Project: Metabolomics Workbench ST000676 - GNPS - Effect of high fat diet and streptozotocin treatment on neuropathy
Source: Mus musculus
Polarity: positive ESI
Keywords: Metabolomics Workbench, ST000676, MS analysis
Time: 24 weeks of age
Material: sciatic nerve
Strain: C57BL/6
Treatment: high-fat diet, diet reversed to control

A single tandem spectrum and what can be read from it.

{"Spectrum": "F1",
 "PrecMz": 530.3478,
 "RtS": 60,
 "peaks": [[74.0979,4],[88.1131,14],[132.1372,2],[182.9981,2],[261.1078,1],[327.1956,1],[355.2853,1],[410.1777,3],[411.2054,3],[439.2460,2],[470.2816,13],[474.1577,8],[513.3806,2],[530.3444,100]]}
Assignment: Ion formula probably C29H49NNaO6+. This scan alone may not settle the call.
